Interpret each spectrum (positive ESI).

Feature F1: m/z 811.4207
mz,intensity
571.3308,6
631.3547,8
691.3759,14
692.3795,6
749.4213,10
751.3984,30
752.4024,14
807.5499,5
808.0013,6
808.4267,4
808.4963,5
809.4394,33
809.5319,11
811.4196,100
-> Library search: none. No formula scored well. Neutral losses: C2H4O2 to 751.3984, C6H12O6 to 631.3547. RT 7.8 min.

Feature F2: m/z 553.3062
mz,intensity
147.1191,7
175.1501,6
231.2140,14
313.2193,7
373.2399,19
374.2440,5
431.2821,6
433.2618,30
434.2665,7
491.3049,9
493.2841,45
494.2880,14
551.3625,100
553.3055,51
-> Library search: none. No formula scored well. Neutral losses: C2H4O2 to 493.2841, C6H12O6 to 373.2399. RT 7.8 min.

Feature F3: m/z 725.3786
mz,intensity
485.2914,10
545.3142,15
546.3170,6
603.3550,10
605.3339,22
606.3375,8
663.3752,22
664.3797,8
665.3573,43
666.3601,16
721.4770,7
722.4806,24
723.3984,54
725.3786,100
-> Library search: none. No formula scored well. Neutral losses: C2H4O2 to 665.3573, C6H12O6 to 545.3142. RT 7.8 min.

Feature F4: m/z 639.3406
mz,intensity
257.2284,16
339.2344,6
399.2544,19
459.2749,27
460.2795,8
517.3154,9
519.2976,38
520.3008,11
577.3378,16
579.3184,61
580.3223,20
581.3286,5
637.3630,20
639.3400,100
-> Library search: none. No formula scored well. Neutral losses: C2H4O2 to 579.3184, C6H12O6 to 459.2749. RT 7.8 min.

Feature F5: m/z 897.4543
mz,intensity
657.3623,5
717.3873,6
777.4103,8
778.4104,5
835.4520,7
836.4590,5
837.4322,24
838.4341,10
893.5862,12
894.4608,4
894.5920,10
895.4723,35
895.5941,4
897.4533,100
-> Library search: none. No formula scored well. Neutral losses: C2H4O2 to 837.4322, C6H12O6 to 717.3873. RT 7.9 min.

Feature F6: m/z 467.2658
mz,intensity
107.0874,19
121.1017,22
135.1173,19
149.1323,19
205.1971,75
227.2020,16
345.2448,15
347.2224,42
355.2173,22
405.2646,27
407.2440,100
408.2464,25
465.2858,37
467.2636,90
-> Ion formula probably C23H40NaO8+. This scan alone may not settle the call. (p = 0.71). RT 7.9 min.
Peaks: 467.2636 = C23H40NaO8+ (precursor); 407.2440 = C23H35O6+; 347.2224 = C21H31O4+; 345.2448 = C22H33O3+; 227.2020 = C14H27O2+; 149.1323 = C11H17+; 135.1173 = C10H15+; 121.1017 = C9H13+

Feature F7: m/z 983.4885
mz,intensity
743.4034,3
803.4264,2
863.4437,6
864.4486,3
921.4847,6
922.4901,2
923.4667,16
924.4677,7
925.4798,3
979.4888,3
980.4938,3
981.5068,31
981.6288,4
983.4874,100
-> Ion formula probably C47H76NaO20+. This scan alone may not settle the call. (p = 0.77). RT 7.9 min.
Peaks: 983.4874 = C47H76NaO20+ (precursor); 921.4847 = C46H74NaO17+

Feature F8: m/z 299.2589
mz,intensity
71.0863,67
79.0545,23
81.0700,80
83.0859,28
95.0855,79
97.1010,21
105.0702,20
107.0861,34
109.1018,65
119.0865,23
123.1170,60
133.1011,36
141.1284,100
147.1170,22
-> Tentatively 10-Oxooctadecanoic acid, CCCCCCCCC(=O)CCCCCCCCC(=O)O (C18H34O3, [M+H]+). Class: Fatty Acyls. (p = 0.65). RT 7.9 min.
Peaks: 147.1170 = C11H15+; 141.1284 = C9H17O+; 133.1011 = C10H13+; 123.1170 = C9H15+; 119.0865 = C9H11+; 109.1018 = C8H13+; 107.0861 = C8H11+; 105.0702 = C8H9+; 97.1010 = C7H13+; 95.0855 = C7H11+; 83.0859 = C6H11+; 81.0700 = C6H9+; 79.0545 = C6H7+; 71.0863 = C5H11+
Chance of each structure for C18H34O3 [M+H]+: 10-Oxooctadecanoic acid, CCCCCCCCC(=O)CCCCCCCCC(=O)O: 0.65; not listed: 0.35

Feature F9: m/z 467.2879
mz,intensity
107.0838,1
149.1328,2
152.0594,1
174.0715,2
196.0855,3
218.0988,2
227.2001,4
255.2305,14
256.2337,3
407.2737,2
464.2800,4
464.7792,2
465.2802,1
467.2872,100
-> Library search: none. No formula scored well. Small ions: 149.1328 C11H17+. RT 8.1 min.

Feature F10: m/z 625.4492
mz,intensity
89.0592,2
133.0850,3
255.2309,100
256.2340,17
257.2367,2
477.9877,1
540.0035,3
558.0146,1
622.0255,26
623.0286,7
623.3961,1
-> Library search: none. Formula candidates: C39H61O6+ 0.09. RT 8.2 min.

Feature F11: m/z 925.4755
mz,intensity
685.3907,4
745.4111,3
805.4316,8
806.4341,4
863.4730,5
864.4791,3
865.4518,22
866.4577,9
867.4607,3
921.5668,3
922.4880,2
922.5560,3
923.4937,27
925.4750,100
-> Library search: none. No formula scored well. Neutral losses: C2H4O2 to 865.4518, C6H12O6 to 745.4111. RT 8.4 min.

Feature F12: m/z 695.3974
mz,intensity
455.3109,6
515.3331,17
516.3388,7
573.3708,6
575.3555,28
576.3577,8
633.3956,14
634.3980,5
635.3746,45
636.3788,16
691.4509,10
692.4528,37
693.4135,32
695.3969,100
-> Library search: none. No formula scored well. Neutral losses: C2H4O2 to 635.3746, C6H12O6 to 515.3331. RT 8.5 min.

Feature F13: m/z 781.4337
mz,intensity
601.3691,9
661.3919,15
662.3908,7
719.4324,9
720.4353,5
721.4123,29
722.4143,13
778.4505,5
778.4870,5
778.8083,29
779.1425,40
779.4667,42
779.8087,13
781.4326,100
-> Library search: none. No formula scored well. Neutral losses: C2H4O2 to 721.4123, C6H12O6 to 601.3691. RT 8.5 min.

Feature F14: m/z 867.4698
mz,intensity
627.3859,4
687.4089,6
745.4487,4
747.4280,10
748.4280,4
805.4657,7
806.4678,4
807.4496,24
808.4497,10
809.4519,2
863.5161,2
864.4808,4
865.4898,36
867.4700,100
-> Ion formula probably C43H72NaO16+. (p = 0.51). RT 8.5 min.
Peaks: 867.4700 = C43H72NaO16+ (precursor); 807.4496 = C41H68NaO14+; 805.4657 = C42H70NaO13+; 748.4280 = C37H64O15+•; 687.4089 = C37H60NaO10+; 627.3859 = C35H56NaO8+

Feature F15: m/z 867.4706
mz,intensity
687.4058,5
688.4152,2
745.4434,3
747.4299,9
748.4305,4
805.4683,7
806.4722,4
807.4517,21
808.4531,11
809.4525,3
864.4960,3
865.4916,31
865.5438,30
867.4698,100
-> Ion formula probably C43H72NaO16+. RT 8.6 min.

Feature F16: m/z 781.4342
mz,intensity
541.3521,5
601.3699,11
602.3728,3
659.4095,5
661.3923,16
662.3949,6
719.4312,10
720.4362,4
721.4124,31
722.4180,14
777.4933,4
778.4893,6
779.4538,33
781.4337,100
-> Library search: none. No formula scored well. Neutral losses: C2H4O2 to 721.4124, C6H12O6 to 601.3699. RT 8.6 min.

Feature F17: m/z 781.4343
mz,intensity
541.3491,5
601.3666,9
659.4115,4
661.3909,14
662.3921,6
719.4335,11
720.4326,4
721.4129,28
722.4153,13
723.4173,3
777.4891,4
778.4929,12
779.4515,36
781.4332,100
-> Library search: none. No formula scored well. Neutral losses: C2H4O2 to 721.4129, C6H12O6 to 601.3666. RT 8.6 min.

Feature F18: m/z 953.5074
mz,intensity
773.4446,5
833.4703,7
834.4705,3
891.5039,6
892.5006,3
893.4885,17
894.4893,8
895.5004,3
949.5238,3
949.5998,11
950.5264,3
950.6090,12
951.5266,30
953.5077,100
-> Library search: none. No formula scored well. Neutral losses: C2H4O2 to 893.4885, C6H12O6 to 773.4446. RT 8.6 min.

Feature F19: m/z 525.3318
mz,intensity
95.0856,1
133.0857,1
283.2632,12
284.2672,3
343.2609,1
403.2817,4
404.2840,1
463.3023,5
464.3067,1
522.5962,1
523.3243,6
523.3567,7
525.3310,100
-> Ion formula probably C27H51NaO6P+. Another ion of the same compound would help confirm this. RT 8.7 min.

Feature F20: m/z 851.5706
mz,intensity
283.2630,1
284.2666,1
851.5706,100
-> [M+Na]+ of C42H84O15; a weak lead is CCCCCCCCCCCCCCCC(=O)OCCOCCOCCOCCOCCOCCOCCOCCOCCOCCOCCOCCOCCO or something close to it. Another ion of the same compound would help confirm this. (p = 0.69). RT 8.8 min.
Peaks: 851.5706 = C42H84NaO15+ (precursor); 283.2630 = C18H35O2+

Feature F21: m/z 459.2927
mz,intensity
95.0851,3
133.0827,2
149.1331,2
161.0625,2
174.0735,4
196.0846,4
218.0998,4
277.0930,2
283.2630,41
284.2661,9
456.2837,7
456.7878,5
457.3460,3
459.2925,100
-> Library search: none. No formula scored well. Small ions: 149.1331 C11H17+, 95.0851 C7H11+. RT 8.8 min.

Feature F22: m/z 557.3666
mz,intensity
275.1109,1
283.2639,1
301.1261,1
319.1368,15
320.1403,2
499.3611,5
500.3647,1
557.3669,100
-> [M+Na]+ of C28H54O9; probably CCCCCCCCCCCCCCCC(=O)OCCOCCOCCOCCOCCOCC(=O)O or a near isomer. Class: Carboxylic acids and derivatives. (p = 0.74). RT 8.9 min.
Peaks: 557.3669 = C28H54NaO9+ (precursor); 283.2639 = C18H35O2+
Chance of each structure for C28H54O9 [M+Na]+: CCCCCCCCCCCCCCCC(=O)OCCOCCOCCOCCOCCOCC(=O)O: 0.74; not listed: 0.26

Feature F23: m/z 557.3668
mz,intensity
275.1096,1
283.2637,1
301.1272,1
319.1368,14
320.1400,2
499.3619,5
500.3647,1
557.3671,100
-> [M+Na]+ of C28H54O9; probably CCCCCCCCCCCCCCCC(=O)OCCOCCOCCOCCOCCOCC(=O)O or a near isomer. Class: Carboxylic acids and derivatives. (p = 0.74). RT 8.9 min.
Peaks: 557.3671 = C28H54NaO9+ (precursor); 283.2637 = C18H35O2+; 275.1096 = C10H20NaO7+
Chance of each structure for C28H54O9 [M+Na]+: CCCCCCCCCCCCCCCC(=O)OCCOCCOCCOCCOCCOCC(=O)O: 0.74; not listed: 0.26

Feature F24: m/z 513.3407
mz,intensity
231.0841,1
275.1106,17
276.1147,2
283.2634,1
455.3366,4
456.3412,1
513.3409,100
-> [M+Na]+ of C26H50O8; probably CCCCCCCCCCCCCCCC(=O)OCCOCCOCCOCCOCC(=O)O or a near isomer. Class: Carboxylic acids and derivatives. (p = 0.78). RT 8.9 min.
Peaks: 513.3409 = C26H50NaO8+ (precursor); 231.0841 = C8H16NaO6+
Chance of each structure for C26H50O8 [M+Na]+: CCCCCCCCCCCCCCCC(=O)OCCOCCOCCOCCOCC(=O)O: 0.78; not listed: 0.22

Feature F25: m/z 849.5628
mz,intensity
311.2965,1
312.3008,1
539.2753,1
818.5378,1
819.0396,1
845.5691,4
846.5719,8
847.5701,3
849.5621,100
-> Ion formula probably C42H84NNaO12P+. What was isolated is the M+1 isotope of that ion. RT 9.3 min.

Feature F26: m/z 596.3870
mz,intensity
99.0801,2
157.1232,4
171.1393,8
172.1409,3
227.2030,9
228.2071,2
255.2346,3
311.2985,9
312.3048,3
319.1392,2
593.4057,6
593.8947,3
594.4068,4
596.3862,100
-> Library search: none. No formula scored well. Small ions: 171.1393 C10H19O2+, 157.1232 C9H17O2+. RT 9.7 min.

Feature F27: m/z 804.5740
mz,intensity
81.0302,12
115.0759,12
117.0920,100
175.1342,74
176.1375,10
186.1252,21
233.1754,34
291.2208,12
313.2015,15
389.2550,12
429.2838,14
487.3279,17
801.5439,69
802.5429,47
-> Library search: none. No formula scored well. Small ions: 117.0920 C6H13O2+. RT 10.4 min.

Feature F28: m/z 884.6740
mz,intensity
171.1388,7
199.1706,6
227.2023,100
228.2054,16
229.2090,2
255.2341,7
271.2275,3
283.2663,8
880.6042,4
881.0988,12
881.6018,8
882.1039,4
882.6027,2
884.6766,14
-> Likely formula C46H90O14 ([M+NH4]+, ion C46H94NO14+). This scan alone may not settle the call. (p = 0.80). RT 10.4 min.
Peaks: 884.6766 = C46H94NO14+ (precursor); 227.2023 = C14H27O2+; 199.1706 = C12H23O2+; 171.1388 = C10H19O2+
Chance of each structure for C46H90O14 [M+NH4]+: CCCCCCCCCCCC(=O)OCCOCCOCCOCCOCCOCCOCCOCCOCCOCCOCCOC(=O)CCCCCCCCCCC: 0.29; CCCCCCCCCCCCCC(=O)OCCOCCOCCOCCOCCOCCOCCOCCOCCOCCOCCOC(=O)CCCCCCCCC (in silico): 0.06; not listed: 0.65

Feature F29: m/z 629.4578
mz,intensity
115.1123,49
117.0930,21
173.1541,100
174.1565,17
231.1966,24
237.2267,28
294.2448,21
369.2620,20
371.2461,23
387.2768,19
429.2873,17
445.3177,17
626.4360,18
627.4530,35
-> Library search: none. No formula scored well. RT 10.5 min.

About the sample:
Sample origin: Homo sapiens
MS platform: maXis
Study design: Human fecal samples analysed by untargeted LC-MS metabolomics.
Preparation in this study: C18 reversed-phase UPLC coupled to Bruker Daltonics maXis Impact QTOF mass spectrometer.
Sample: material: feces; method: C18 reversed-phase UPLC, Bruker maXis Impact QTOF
Data set: ONR - Human- QTOF
